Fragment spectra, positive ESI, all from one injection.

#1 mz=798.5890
145.1016 [12] [C11H13+]; 309.2581 [62] [C23H33+]; 310.2614 [15]; 337.2531 [16] [C24H33O+]; 355.2637 [54] [C24H35O2+]; 356.2671 [14]; 373.2742 [77] [C24H37O3+]; 374.2776 [19]; 391.2848 [100] [C24H39O4+]; 392.2882 [27]
[2M+NH4]+ of C24H38O4; a weak lead is 12-Ketolithocholic acid, CC(CCC(=O)O)C1CCC2C3CCC4CC(O)CCC4(C)C3CC(=O)C12C or something close to it. Another ion of the same compound would help confirm this. Elutes at 280 s.

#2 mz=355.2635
95.0857 [8] [C7H11+]; 109.1015 [8] [C8H13+]; 145.1016 [55] [C11H13+]; 147.1174 [7] [C11H15+]; 149.1328 [22] [C11H17+]; 199.1490 [12] [C15H19+]; 309.2582 [100] [C23H33+]; 310.2614 [31]; 337.2532 [13] [C24H33O+]; 355.2637 [77] [C24H35O2+ precursor]
Likely 12-Ketolithocholic acid, CC(CCC(=O)O)C1CCC2C3CCC4CC(O)CCC4(C)C3CC(=O)C12C (C24H38O4, [M+H-2H2O]+). Elutes at 281 s.
Ranked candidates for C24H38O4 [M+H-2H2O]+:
12-Ketolithocholic acid, CC(CCC(=O)O)C1CCC2C3CCC4CC(O)CCC4(C)C3CC(=O)C12C 0.71
other 0.29

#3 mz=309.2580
69.0703 [24] [C5H9+]; 85.0650 [20]; 95.0856 [20] [C7H11+]; 113.0599 [73]; 145.1017 [68] [C11H13+]; 149.1330 [23] [C11H17+]; 151.0754 [26]; 191.1076 [20]; 291.1957 [33]; 309.2576 [100] [C23H33+ precursor]
Ion formula C23H33+; adduct and structure open. May be an in-source fragment. Elutes at 282 s.

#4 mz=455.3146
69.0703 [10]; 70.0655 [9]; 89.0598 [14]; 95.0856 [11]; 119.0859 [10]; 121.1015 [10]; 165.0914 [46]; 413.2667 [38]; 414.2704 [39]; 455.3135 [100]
Low-mass fragments fit 165.0914 C10H13O2+, 121.1015 C9H13+, 119.0859 C9H11+, 95.0856 C7H11+, 89.0598 C4H9O2+, 70.0655 C4H8N+, 69.0703 C5H9+. Often a marker: 89.0598 (polyethylene glycol unit), 70.0655 (proline immonium); isomers are possible. Elutes at 283 s.

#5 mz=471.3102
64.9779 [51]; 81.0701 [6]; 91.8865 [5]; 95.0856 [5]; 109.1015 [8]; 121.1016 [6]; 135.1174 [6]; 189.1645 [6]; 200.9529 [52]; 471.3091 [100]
Ion formula C27H44NaO5+; adduct and structure open. Another ion of the same compound would help confirm this. Much of the strong signal is not assigned to this ion. Elutes at 283 s.

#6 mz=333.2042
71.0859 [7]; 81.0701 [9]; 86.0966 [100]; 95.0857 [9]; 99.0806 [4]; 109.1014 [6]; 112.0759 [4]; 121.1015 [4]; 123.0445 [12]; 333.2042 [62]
Low-mass fragments fit 123.0445 C7H7O2+, 109.1014 C8H13+, 95.0857 C7H11+, 86.0966 C5H12N+, 81.0701 C6H9+, 71.0859 C5H11+. Often a marker: 86.0966 (leucine or isoleucine immonium); isomers are possible. Elutes at 284 s.

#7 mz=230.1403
58.0657 [5] [C3H8N+]; 82.0654 [2] [C5H8N+]; 107.0606 [2] [C6H7N2+]; 121.1015 [2] [C9H13+]; 124.0874 [7] [C6H10N3+]; 135.1174 [2]; 148.0874 [4] [C8H10N3+]; 149.0826 [2] [C7H9N4+]; 189.1141 [3] [C10H13N4+]; 230.1404 [100] [C12H16N5+ precursor]
Tentative composition C12H16N5+. Elutes at 284 s.

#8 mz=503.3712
81.0702 [10] [C6H9+]; 95.0857 [14] [C7H11+]; 107.0859 [8] [C8H11+]; 121.1016 [11] [C9H13+]; 133.1017 [8] [C10H13+]; 147.1173 [8] [C11H15+]; 254.8994 [8]; 311.1377 [11]; 435.2447 [8]; 503.3713 [100] [C29H52NaO5+ precursor]
Tentative composition C29H52NaO5+. This spectrum alone may not be enough to confirm it. Elutes at 284 s.

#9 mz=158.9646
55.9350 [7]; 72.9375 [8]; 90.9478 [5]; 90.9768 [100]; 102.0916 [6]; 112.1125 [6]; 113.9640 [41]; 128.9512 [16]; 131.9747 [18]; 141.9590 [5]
Likely inorganic or metal-containing ion. A better scan would help confirm this. Elutes at 285 s.

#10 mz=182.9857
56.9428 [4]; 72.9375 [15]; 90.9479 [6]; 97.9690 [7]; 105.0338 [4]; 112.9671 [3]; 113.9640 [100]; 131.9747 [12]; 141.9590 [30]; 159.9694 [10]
Likely inorganic or metal-containing ion. Elutes at 285 s.

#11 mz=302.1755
67.0547 [45] [C5H7+]; 72.0812 [84] [C4H10N+]; 81.0702 [71] [C6H9+]; 93.0701 [31] [C7H9+]; 95.0857 [68] [C7H11+]; 98.0603 [28] [C5H8NO+]; 107.0858 [25] [C8H11+]; 109.1015 [30] [C8H13+]; 135.0445 [100] [C8H7O2+]; 302.1754 [59] [C18H24NO3+ precursor]
Tentatively Piperamide-C7:1, O=C(CCCCC=Cc1ccc2c(c1)OCO2)N1CCCC1 (C18H23NO3, [M+H]+). Likely class: Benzodioxoles. Elutes at 285 s.
Ranked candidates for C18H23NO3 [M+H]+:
Piperamide-C7:1, O=C(CCCCC=Cc1ccc2c(c1)OCO2)N1CCCC1 0.70
other 0.30

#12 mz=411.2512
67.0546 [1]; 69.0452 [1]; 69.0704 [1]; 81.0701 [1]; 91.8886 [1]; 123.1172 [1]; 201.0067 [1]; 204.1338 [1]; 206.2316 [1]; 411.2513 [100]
Tentative composition C24H36NaO4+. A better scan would help confirm this. Elutes at 287 s.

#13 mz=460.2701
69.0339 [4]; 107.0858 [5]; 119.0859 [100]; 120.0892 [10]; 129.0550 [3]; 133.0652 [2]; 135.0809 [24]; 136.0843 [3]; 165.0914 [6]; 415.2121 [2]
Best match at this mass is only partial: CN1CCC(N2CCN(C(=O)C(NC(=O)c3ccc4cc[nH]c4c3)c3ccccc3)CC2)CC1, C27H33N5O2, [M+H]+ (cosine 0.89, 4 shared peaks). Low-mass fragments fit 165.0914 C10H13O2+, 135.0809 C9H11O+, 119.0859 C9H11+, 107.0858 C8H11+. Elutes at 288 s.

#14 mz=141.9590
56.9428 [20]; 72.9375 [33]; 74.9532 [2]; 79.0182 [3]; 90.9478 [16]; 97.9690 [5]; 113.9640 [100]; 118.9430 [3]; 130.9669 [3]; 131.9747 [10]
Likely inorganic or metal-containing ion. Elutes at 289 s.

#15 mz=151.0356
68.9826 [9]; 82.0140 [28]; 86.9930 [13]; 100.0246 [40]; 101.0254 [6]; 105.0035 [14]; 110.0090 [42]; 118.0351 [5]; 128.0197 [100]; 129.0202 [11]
Reads as magnesium adduct ion (MgC5H7N2O2+). Elutes at 290 s.

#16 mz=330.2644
67.0547 [67] [C5H7+]; 81.0702 [96] [C6H9+]; 93.0701 [56] [C7H9+]; 95.0857 [85] [C7H11+]; 107.0858 [45] [C8H11+]; 109.1015 [67] [C8H13+]; 121.1015 [55] [C9H13+]; 139.1122 [49] [C9H15O+]; 277.2169 [74] [C18H29O2+]; 279.2324 [100]
Ion formula C18H36NO4+; adduct and structure open. Likely class: Fatty Acyls. Elutes at 290 s.

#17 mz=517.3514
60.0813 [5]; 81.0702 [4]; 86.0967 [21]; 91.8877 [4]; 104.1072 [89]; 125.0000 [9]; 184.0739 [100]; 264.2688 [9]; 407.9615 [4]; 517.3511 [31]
Low-mass fragments fit 104.1072 C5H14NO+, 86.0967 C5H12N+. Often a marker: 104.1072 (choline); isomers are possible. Elutes at 291 s.

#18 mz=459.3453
81.0702 [13] [C6H9+]; 95.0857 [14] [C7H11+]; 109.1014 [21] [C8H13+]; 119.0858 [100] [C9H11+]; 120.0894 [19]; 133.1017 [13] [C10H13+]; 135.0808 [27] [C9H11O+]; 149.0965 [14] [C10H13O+]; 165.0913 [28] [C10H13O2+]; 459.3445 [89] [C27H48NaO4+ precursor]
Ion C27H48NaO4+, likely [M+Na]+ of C27H48O4; structure open. Another ion of the same compound would help confirm this. Elutes at 293 s.

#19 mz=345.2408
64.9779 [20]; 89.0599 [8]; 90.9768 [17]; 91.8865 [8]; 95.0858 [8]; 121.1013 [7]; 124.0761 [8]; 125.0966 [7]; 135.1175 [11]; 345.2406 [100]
Low-mass fragments fit 135.1175 C10H15+, 125.0966 C8H13O+, 124.0761 C7H10NO+, 121.1013 C9H13+, 95.0858 C7H11+, 89.0599 C4H9O2+. Often a marker: 89.0599 (polyethylene glycol unit); isomers are possible. Elutes at 294 s.

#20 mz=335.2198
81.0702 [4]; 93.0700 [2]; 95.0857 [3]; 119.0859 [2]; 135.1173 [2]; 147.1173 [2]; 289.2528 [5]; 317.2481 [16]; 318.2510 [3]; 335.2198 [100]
Ion C18H32NaO4+, likely [M+Na]+ of C18H32O4; structure open. Elutes at 295 s.

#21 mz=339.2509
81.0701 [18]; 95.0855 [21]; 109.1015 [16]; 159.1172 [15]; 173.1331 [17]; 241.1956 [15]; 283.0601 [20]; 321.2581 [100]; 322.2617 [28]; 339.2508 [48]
Ion formula C18H36NaO4+; adduct and structure open. Another ion of the same compound would help confirm this. Elutes at 296 s.

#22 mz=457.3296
81.0701 [12] [C6H9+]; 95.0857 [14] [C7H11+]; 109.1015 [10] [C8H13+]; 149.0965 [13] [C10H13O+]; 155.0107 [14]; 285.2427 [80] [C17H33O3+]; 286.2461 [17]; 415.2823 [100] [C24H40NaO4+]; 416.2866 [62]; 457.3292 [33] [C27H46NaO4+ precursor]
Ion C27H46NaO4+, likely [M+Na]+ of C27H46O4; structure open. Another ion of the same compound would help confirm this. Elutes at 296 s.

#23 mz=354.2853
59.0497 [19] [C3H7O+]; 67.0547 [9] [C5H7+]; 71.0859 [37] [C5H11+]; 81.0702 [15] [C6H9+]; 87.0443 [9] [C4H7O2+]; 93.0700 [8] [C7H9+]; 95.0857 [13] [C7H11+]; 99.0806 [29] [C6H11O+]; 103.0756 [100] [C5H11O2+]; 187.1487 [9] [C14H19+]
Ion C17H40NO6+, likely [M+NH4]+ of C17H36O6; structure open. A better scan would help confirm this. Elutes at 296 s.
Ranked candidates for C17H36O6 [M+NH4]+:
CCCCOCCOCCOCOCCOCCOCCCC 0.43
CC(C)COCCOCCOCOCCOCCOCC(C)C 0.05
other 0.52

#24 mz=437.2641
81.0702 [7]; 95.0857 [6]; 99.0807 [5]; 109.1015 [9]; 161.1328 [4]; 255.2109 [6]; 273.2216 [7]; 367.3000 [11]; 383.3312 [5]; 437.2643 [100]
Low-mass fragments fit 161.1328 C12H17+, 109.1015 C8H13+, 99.0807 C6H11O+, 95.0857 C7H11+, 81.0702 C6H9+. Elutes at 297 s.

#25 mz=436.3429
81.0701 [33] [C6H9+]; 99.0807 [29] [C6H11O+]; 109.1015 [31] [C8H13+]; 147.1171 [21] [C11H15+]; 151.0757 [75] [C9H11O2+]; 191.1072 [100] [C12H15O2+]; 205.1231 [31] [C13H17O2+]; 383.3321 [28]; 401.3423 [22]; 436.3417 [47] [C26H46NO4+ precursor]
Tentative composition C26H46NO4+. Elutes at 298 s.
Ranked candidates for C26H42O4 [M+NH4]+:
Maxacalcitol, C=C1C(=CC=C2CCCC3(C)C2CCC3C(C)OCCC(C)(C)O)CC(O)CC1O 0.26
C=C1C(=CC=C2CCCC3(C)C2CCC3C(C)COCC(C)(C)O)CC(O)CC1O 0.07
CCCCCCOC(=O)OC1CCC2C3CCC4=CC(O)CCC4(C)C3CCC12C 0.04
other 0.63

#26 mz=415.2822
81.0701 [11] [C6H9+]; 107.0858 [11] [C8H11+]; 111.0444 [10] [C6H7O2+]; 119.0859 [100] [C9H11+]; 120.0894 [12]; 129.0548 [11] [C6H9O3+]; 135.0808 [12] [C9H11O+]; 215.1800 [24] [C16H23+]; 397.3118 [20]; 415.2817 [62] [C24H40NaO4+ precursor]
[M+Na]+ of C24H40O4; probably Hyodeoxycholic acid, CC(CCC(=O)O)C1CCC2C3CC(O)C4CC(O)CCC4(C)C3CCC12C or a near isomer. Elutes at 299 s.
Ranked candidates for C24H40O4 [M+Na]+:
Deoxycholic acid, CC(CCC(=O)O)C1CCC2C3CCC4CC(O)CCC4(C)C3CC(O)C12C 0.20
CC(CCC(=O)O)C1CCC2C3CCC4CC(O)CCC4(C)C3C(O)CC12C 0.10
Hyodeoxycholic acid, CC(CCC(=O)O)C1CCC2C3CC(O)C4CC(O)CCC4(C)C3CCC12C 0.07
ChenoDeoxyCholic acid, CC(CCC(=O)O)C1CCC2C3C(O)CC4CC(O)CCC4(C)C3CCC12C 0.07
CC(CCC(=O)O)C1CC(O)C2C3CCC4CC(O)CCC4(C)C3CCC12C 0.06
other 0.50

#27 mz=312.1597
69.0702 [13] [C5H9+]; 112.0759 [53] [C6H10NO+ (piece *C(=O)N1CCCCC1)]; 131.0495 [8] [C9H7O+]; 141.0703 [19] [C11H9+]; 169.0650 [49] [C12H9O+]; 197.0603 [19] [C13H9O2+]; 199.0760 [21] [C13H11O2+ (piece *C=CC=CC=Cc1ccc2c(c1)OCO2)]; 227.0705 [100] [C14H11O3+ (piece *C(=O)C=CC=CC=Cc1ccc2c(c1)OCO2)]; 228.0738 [18]; 312.1596 [22] [C19H22NO3+ precursor]
Likely Piperettine, O=C(C=CC=CC=Cc1ccc2c(c1)OCO2)N1CCCCC1 (C19H21NO3, [M+H]+). Likely class: Benzodioxoles. Elutes at 300 s.
Ranked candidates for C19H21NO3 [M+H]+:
Piperettine, O=C(C=CC=CC=Cc1ccc2c(c1)OCO2)N1CCCCC1 0.72
other 0.28

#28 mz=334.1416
57.0705 [2] [C4H9+]; 69.0703 [3] [C5H9+]; 81.0701 [3] [C6H9+]; 83.0858 [4] [C6H11+]; 95.0857 [3] [C7H11+]; 97.1014 [5] [C7H13+]; 263.2375 [3]; 281.2478 [2]; 299.2584 [3]; 334.1417 [100] [C19H21NNaO3+ precursor]
Tentative composition C19H21NNaO3+. Another ion of the same compound would help confirm this. Elutes at 300 s.

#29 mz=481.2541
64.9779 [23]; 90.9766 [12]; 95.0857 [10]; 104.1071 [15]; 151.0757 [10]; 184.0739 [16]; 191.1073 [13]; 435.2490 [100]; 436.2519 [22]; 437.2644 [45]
Mass differences fit CO2 to 437.2644, CH2O2 to 435.2490. Low-mass fragments fit 151.0757 C9H11O2+, 104.1071 C5H14NO+, 95.0857 C7H11+. Elutes at 300 s.

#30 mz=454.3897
81.0701 [20] [C6H9+]; 95.0857 [15] [C7H11+]; 109.1015 [24] [C8H13+]; 135.1174 [11] [C10H15+]; 149.1332 [12] [C11H17+]; 201.1649 [10] [C15H21+]; 255.2112 [13]; 365.3207 [30] [C27H41+]; 383.3313 [100] [C27H43O+]; 384.3347 [27]
[M+NH4]+ of C27H48O4; probably 5beta-cholestane-3alpha,7alpha,12alpha,26-tetrol, CC(CO)CCCC(C)C1CCC2C3C(O)CC4CC(O)CCC4(C)C3CC(O)C12C or a near isomer. Likely class: Steroids and steroid derivatives. Elutes at 301 s.
Ranked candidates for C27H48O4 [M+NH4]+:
Cholestane-3,7,12,25-tetrol, CC(CCCC(C)(C)O)C1CCC2C3C(O)CC4CC(O)CCC4(C)C3CC(O)C12C 0.11
5beta-cholestane-3alpha,7alpha,12alpha,26-tetrol, CC(CO)CCCC(C)C1CCC2C3C(O)CC4CC(O)CCC4(C)C3CC(O)C12C 0.08
5beta-cholestane-3alpha,7alpha,12alpha,24-tetrol, CC(C)C(O)CCC(C)C1CCC2C3C(O)CC4CC(O)CCC4(C)C3CC(O)C12C 0.05
5beta-Cholestane-3alpha,7alpha,12alpha,23-tetrol, CC(C)CC(O)CC(C)C1CCC2C3C(O)CC4CC(O)CCC4(C)C3CC(O)C12C 0.03
other 0.73

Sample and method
Source: Homo sapiens
MS platform: Q Exactive
Extract: methanol-water (1:1)
Treatment: vegan diet
Material: feces
Material form: aqueous
Method: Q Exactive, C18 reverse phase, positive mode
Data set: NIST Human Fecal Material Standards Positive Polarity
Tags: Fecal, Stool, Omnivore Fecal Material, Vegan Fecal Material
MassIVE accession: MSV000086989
